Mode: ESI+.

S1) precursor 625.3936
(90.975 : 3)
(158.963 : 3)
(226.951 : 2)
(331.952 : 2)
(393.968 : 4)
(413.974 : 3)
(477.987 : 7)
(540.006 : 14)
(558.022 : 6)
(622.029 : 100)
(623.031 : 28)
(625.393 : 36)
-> Ion formula probably C34H57O10+. The call may need more than this one scan. Some main peaks are unassigned, so the spectrum may be mixed. tR 671 s.

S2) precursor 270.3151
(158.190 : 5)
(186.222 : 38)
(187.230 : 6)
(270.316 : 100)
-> Composition C18H40N+; not identified further. tR 606 s.

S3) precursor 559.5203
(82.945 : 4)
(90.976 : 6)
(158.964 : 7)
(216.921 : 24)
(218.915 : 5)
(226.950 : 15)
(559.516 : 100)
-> Likely inorganic or metal-containing ion. Estimated probability 0.80. tR 672 s.

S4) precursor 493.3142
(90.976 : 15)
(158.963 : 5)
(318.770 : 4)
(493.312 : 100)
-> Ion formula probably C26H46NaO7+. This ion alone may not settle the call. tR 660 s.

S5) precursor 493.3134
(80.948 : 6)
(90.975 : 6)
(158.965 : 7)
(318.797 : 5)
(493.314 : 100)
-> Ion formula probably C26H46NaO7+. This ion alone may not settle the call. tR 647 s.

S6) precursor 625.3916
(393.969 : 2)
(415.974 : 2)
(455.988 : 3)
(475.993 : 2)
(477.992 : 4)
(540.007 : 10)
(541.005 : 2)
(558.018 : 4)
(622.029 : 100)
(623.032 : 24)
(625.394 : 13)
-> Ion formula probably C32H58NaO10+. This ion alone may not settle the call. Some main peaks are unassigned, so the spectrum may be mixed. tR 633 s.

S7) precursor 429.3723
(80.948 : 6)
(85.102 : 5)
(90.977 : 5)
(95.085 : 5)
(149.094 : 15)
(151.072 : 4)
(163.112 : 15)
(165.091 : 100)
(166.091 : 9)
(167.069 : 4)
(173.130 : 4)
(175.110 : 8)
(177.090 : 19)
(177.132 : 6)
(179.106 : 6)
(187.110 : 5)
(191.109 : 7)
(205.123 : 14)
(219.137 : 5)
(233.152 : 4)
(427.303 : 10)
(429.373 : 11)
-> Composition C29H49O2+; not identified further. Likely class: Prenol lipids. A better scan would help confirm this. Estimated probability 0.94. tR 594 s.
Candidates for C29H48O2 [M+H]+, with the chance of each: C=C(C)CCCC(C)CCCC(C)CCCC1(C)CCc2c(C)c(O)c(C)c(C)c2O1 30%; C=C(C)C(CCC(C)CCCC(C)C)CCC1(C)CCc2c(C)c(O)c(C)c(C)c2O1 3%; not listed 67%
Peak formulas, by exact mass: 429.373 C29H49O2+ (precursor); 219.137 C14H19O2+; 179.106 C11H15O2+; 177.090 C11H13O2+; 165.091 C10H13O2+; 95.085 C7H11+

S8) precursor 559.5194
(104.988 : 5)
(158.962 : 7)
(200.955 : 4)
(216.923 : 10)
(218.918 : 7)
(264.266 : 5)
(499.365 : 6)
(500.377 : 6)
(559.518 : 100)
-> Likely inorganic or metal-containing ion. A better scan would help confirm this. Estimated probability 0.71. tR 635 s.

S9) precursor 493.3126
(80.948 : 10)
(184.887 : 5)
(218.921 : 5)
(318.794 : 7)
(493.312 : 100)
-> Composition C26H46NaO7+; not identified further. This ion alone may not settle the call. tR 620 s.

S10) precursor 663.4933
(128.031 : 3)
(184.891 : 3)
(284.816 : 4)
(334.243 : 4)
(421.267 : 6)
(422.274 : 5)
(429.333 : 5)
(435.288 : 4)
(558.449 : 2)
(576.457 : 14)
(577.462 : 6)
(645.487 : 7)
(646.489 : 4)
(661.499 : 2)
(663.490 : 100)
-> [M+Na]+ of C36H68N2O7; a weak lead is Topostin D (D640), CCCCCCCCCCCCCC(CC(=O)NCC(=O)NC(CO)C(=O)O)OC(=O)CCCCCCCCCCCC(C)C or something close to it. Likely class: Carboxylic acids and derivatives. Estimated probability 0.52. tR 587 s.
Candidates for C36H68N2O7 [M+Na]+, with the chance of each: CC(C)CCCCCCCCCCCC(=O)OC(CCCCCCCCCCC(C)C)CC(=O)NCC(=O)NC(CO)C(=O)O 30%; Topostin D (D640), CCCCCCCCCCCCCC(CC(=O)NCC(=O)NC(CO)C(=O)O)OC(=O)CCCCCCCCCCCC(C)C 11%; NAGlySer 15:0/16:0, CCCCCCCCCCCCCCC(=O)OC(CCCCCCCC)CCCCCCC(=O)NCC(=O)NC(CO)C(=O)O 4%; CC(C)CCCCCCCCCCCC(CC(=O)NCC(=O)NC(CO)C(=O)O)OC(=O)CCCCCCCCCCC(C)C (in silico) 3%; not listed 52%
Peak formulas, by exact mass: 663.490 C36H68N2NaO7+ (precursor); 646.489 C36H67N2NaO6+•; 429.333 C26H46NaO3+; 421.267 C21H38N2NaO5+; 128.031 C3H7NNaO3+

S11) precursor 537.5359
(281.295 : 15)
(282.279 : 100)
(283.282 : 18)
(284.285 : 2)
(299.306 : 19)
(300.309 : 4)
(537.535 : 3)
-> [M+H]+ of C34H68N2O2; a weak lead is N-[2-(hexadecanoylamino)ethyl]hexadecanamide, CCCCCCCCCCCCCCCC(=O)NCCNC(=O)CCCCCCCCCCCCCCC or something close to it. Likely class: Fatty Acyls. Estimated probability 0.68. tR 681 s.
Candidates for C34H68N2O2 [M+H]+, with the chance of each: N-[2-(hexadecanoylamino)ethyl]hexadecanamide, CCCCCCCCCCCCCCCC(=O)NCCNC(=O)CCCCCCCCCCCCCCC 68%; not listed 32%
Peak formulas, by exact mass: 537.535 C34H69N2O2+ (precursor); 299.306 C18H39N2O+; 282.279 C18H36NO+; 281.295 C18H37N2+

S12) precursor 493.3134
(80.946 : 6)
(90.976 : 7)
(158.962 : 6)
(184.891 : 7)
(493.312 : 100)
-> Ion formula probably C26H46NaO7+. This ion alone may not settle the call. tR 626 s.

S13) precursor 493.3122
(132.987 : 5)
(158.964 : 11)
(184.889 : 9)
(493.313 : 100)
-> Ion formula probably C26H46NaO7+. This ion alone may not settle the call. tR 645 s.

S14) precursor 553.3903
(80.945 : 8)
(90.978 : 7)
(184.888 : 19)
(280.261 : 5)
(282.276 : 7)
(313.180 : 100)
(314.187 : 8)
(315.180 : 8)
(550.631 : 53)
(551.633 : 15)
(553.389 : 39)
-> Likely CCCCCCCCCCCCOC(=O)CCSCCC(=O)OCCCCCCC(O)CCCCC or a close isomer (C30H58O5S, [M+Na]+). Likely class: Carboxylic acids and derivatives. This ion alone may not settle the call. Estimated probability 0.84. tR 591 s.
Peak formulas, by exact mass: 553.389 C30H58NaO5S+ (precursor); 313.180 C15H30NaO3S+

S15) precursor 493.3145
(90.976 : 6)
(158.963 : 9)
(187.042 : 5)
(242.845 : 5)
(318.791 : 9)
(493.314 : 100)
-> Ion formula probably C26H46NaO7+. This ion alone may not settle the call. tR 649 s.

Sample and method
Organism or sample type: Homo sapiens
MS platform: maXis
Preparation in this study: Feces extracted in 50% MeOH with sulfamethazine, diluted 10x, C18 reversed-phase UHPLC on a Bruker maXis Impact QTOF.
Method: C18 RP-UHPLC, Bruker maXis Impact
Treatment: no buffer
Material: feces
Clinical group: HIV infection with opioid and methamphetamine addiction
Extract: 50% methanol
Study: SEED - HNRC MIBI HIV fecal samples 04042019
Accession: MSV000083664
